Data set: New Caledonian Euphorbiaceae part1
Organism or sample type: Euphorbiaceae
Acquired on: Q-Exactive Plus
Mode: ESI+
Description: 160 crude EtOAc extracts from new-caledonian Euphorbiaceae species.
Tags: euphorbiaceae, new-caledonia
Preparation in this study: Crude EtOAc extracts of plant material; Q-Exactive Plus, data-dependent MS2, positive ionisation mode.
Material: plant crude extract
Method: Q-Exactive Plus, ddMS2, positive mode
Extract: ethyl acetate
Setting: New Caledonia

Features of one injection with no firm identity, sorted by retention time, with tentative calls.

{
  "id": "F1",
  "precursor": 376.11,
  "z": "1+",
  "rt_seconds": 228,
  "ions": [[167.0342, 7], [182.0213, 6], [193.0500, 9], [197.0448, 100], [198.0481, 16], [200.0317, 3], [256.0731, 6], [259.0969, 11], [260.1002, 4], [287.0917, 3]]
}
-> Likely calcium adduct ion: CaC14H26NO6S+. (p = 0.52)

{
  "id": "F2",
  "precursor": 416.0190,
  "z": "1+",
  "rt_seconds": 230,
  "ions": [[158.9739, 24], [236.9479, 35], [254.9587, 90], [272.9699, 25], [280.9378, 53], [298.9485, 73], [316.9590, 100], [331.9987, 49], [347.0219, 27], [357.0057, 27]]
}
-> Likely inorganic or metal-containing ion. (p = 0.65)

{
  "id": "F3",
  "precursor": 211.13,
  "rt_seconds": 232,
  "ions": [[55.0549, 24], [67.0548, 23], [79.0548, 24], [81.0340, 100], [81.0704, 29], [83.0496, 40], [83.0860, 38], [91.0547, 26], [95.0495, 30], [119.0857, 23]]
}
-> Low-mass fragments fit 83.0860 C6H11+. No formula scored well. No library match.

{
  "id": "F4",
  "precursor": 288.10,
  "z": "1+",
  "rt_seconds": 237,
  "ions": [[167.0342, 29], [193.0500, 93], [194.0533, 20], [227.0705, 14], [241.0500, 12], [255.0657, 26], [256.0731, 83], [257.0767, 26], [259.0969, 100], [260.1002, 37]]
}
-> No formula scored well. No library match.

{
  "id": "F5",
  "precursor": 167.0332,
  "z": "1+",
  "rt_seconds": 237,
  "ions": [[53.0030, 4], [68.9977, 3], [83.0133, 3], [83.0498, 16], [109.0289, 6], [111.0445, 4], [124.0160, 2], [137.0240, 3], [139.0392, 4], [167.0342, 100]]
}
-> Low-mass fragments fit 139.0392 C7H7O3+, 111.0445 C6H7O2+, 109.0289 C6H5O2+, 83.0498 C5H7O+, 83.0133 C4H3O2+. No formula scored well. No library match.

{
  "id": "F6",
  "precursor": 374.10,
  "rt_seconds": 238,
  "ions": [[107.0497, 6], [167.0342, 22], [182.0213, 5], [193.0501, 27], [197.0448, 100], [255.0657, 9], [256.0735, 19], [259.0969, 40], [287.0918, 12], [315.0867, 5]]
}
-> Low-mass fragments fit 107.0497 C7H7O+. No formula scored well. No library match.

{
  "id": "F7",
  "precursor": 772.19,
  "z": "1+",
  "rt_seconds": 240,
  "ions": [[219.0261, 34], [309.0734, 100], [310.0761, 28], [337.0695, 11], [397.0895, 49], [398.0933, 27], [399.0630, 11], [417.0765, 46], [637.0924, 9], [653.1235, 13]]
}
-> Tentative composition C38H36NaO16+. What was isolated is the M+1 isotope of that ion. (p = 0.55)

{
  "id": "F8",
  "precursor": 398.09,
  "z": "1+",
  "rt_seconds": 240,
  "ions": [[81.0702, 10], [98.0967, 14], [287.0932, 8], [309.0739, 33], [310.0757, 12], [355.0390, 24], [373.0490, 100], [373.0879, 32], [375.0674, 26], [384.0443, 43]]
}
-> Low-mass fragments fit 98.0967 C6H12N+, 81.0702 C6H9+. No formula scored well. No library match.

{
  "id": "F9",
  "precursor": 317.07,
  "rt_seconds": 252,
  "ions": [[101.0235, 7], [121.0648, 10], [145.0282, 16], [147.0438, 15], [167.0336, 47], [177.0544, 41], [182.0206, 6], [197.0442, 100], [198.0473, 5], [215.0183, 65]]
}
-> Low-mass fragments fit 121.0648 C8H9O+, 101.0235 C4H5O3+. No formula scored well. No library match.

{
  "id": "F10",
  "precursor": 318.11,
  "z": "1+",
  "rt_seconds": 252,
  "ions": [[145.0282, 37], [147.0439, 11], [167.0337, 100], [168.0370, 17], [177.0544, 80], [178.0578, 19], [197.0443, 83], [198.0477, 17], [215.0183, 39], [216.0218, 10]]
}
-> Likely calcium adduct ion: CaC11H22N2O6+. (p = 0.51)

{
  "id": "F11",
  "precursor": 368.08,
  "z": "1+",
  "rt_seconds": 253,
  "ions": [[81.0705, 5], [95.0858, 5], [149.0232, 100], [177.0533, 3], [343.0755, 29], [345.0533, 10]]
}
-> Low-mass fragments fit 95.0858 C7H11+. No formula scored well. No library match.

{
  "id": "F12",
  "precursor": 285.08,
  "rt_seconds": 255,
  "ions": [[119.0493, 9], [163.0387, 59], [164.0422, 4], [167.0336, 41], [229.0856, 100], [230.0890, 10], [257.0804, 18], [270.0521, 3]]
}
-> Likely calcium adduct ion: CaC15H17O3+. (p = 0.52)

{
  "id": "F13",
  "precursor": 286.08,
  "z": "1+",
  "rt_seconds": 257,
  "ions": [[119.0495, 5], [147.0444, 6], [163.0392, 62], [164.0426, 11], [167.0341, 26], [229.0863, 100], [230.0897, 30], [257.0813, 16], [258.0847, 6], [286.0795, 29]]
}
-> Tentatively Prunetin, COc1cc(O)c2c(=O)c(-c3ccc(O)cc3)coc2c1 or a related isomer (C16H12O5, [M+H]+). What was isolated is the M+1 isotope of that ion. (p = 0.54)

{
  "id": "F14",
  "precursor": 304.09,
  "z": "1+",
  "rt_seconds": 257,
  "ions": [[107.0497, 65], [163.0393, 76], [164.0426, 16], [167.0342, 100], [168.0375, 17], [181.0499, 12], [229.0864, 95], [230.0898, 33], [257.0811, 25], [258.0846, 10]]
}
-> Tentative composition C16H15O6+. What was isolated is the M+1 isotope of that ion. (p = 0.67)

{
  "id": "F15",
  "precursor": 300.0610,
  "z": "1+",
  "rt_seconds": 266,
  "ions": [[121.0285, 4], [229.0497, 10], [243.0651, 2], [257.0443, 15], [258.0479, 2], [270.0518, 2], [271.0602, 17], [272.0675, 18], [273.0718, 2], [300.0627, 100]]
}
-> No formula scored well. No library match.

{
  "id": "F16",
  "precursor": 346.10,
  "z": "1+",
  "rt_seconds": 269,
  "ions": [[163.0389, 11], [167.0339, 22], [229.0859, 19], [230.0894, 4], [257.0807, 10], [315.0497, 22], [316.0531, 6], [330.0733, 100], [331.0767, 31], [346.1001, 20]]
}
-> C18H17O7+; most likely C18H16O7 as [M+H]+. No structure assigned. Class: Flavonoids. What was isolated is the M+1 isotope of that ion. (p = 0.93)

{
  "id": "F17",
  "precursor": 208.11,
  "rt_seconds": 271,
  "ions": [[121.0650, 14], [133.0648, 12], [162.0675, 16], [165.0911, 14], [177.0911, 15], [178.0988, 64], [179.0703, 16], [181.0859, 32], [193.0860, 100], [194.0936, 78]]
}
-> Low-mass fragments fit 121.0650 C8H9O+. No formula scored well. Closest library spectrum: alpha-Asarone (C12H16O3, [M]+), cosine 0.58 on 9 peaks; too weak to name it.

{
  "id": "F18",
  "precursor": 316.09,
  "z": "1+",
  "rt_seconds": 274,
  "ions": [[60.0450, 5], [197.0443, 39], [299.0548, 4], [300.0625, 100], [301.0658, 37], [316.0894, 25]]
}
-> C17H15O6+; most likely C17H14O6 as [M+H]+. No structure assigned. Class: Flavonoids. What was isolated is the M+1 isotope of that ion. (p = 0.71)

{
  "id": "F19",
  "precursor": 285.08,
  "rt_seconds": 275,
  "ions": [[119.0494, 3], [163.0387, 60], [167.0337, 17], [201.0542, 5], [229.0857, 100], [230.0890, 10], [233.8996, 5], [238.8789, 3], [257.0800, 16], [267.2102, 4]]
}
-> Likely calcium adduct ion: CaC15H17O3+. (p = 0.52)

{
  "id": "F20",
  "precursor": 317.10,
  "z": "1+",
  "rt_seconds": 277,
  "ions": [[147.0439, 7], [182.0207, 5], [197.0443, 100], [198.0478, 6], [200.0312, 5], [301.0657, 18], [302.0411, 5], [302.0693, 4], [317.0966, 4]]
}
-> No formula scored well. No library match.

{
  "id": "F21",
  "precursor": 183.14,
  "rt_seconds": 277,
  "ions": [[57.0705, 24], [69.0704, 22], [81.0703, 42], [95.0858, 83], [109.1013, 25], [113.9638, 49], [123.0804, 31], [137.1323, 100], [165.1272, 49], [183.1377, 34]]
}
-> Low-mass fragments fit 109.1013 C8H13+, 95.0858 C7H11+, 81.0703 C6H9+, 69.0704 C5H9+, 57.0705 C4H9+. No formula scored well. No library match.

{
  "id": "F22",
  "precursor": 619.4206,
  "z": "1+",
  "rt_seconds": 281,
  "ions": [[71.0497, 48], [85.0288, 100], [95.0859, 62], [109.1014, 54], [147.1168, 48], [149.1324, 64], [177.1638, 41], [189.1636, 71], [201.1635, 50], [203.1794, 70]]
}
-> Low-mass fragments fit 149.1324 C11H17+, 147.1168 C11H15+, 109.1014 C8H13+, 95.0859 C7H11+, 85.0288 C4H5O2+, 71.0497 C4H7O+. No formula scored well. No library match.

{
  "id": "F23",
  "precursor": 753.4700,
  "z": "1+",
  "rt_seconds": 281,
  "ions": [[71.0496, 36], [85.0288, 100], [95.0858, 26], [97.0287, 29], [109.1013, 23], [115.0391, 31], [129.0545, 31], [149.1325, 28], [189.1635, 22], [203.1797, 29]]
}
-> Tentatively alpha-Hederin, CC1OC(OC2C(OC3CCC4(C)C(CCC5(C)C4CC=C4C6CC(C)(C)CCC6(C(=O)O)CCC45C)C3(C)CO)OCC(O)C2O)C(O)C(O)C1O or a related isomer (C41H66O12, [M+H]+). What was isolated is the M+2 isotope of that ion. (p = 0.55)

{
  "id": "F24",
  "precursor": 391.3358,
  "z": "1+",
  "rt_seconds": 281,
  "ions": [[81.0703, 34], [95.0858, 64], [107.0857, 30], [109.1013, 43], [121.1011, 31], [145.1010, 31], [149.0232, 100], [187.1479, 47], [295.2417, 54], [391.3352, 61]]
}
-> Low-mass fragments fit 149.0232 C8H5O3+, 145.1010 C11H13+, 121.1011 C9H13+, 109.1013 C8H13+, 107.0857 C8H11+, 95.0858 C7H11+, 81.0703 C6H9+. Often a marker: 149.0232 (phthalate); isomers are possible. No formula scored well. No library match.

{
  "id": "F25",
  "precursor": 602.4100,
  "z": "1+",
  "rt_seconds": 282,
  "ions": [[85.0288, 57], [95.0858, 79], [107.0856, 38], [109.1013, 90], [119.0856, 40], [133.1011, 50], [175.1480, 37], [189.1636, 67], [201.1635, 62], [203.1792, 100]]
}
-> Low-mass fragments fit 133.1011 C10H13+, 119.0856 C9H11+, 109.1013 C8H13+, 107.0856 C8H11+, 95.0858 C7H11+, 85.0288 C4H5O2+. No formula scored well. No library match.

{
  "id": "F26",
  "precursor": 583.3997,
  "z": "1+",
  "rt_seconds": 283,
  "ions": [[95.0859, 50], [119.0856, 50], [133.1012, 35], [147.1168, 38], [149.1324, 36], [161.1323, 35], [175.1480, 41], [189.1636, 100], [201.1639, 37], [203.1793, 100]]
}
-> Low-mass fragments fit 161.1323 C12H17+, 149.1324 C11H17+, 147.1168 C11H15+, 133.1012 C10H13+, 119.0856 C9H11+, 95.0859 C7H11+. No formula scored well. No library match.

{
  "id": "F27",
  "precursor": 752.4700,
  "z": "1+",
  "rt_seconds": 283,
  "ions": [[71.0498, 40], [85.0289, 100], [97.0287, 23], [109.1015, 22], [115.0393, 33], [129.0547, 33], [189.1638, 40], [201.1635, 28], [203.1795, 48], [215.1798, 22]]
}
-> Low-mass fragments fit 129.0547 C6H9O3+, 115.0393 C5H7O3+, 109.1015 C8H13+, 97.0287 C5H5O2+, 85.0289 C4H5O2+, 71.0498 C4H7O+. No formula scored well. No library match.

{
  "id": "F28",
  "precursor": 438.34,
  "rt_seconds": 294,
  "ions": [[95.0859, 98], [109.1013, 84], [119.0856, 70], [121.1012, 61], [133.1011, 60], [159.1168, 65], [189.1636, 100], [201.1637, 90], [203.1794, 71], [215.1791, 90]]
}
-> Low-mass fragments fit 159.1168 C12H15+, 133.1011 C10H13+, 121.1012 C9H13+, 119.0856 C9H11+, 109.1013 C8H13+, 95.0859 C7H11+. No formula scored well. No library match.

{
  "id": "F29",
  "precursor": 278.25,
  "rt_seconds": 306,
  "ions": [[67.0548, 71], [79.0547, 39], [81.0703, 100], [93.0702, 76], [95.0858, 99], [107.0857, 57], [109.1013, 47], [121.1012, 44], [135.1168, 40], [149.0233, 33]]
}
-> Low-mass fragments fit 95.0858 C7H11+, 93.0702 C7H9+, 81.0703 C6H9+, 79.0547 C6H7+, 67.0548 C5H7+. No formula scored well. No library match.

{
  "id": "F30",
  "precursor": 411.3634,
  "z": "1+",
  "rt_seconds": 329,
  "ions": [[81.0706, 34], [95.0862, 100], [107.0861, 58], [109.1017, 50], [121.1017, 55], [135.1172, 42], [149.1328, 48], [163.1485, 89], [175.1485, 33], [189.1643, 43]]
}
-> Low-mass fragments fit 163.1485 C12H19+, 149.1328 C11H17+, 135.1172 C10H15+, 121.1017 C9H13+, 109.1017 C8H13+, 107.0861 C8H11+, 95.0862 C7H11+. No formula scored well. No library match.
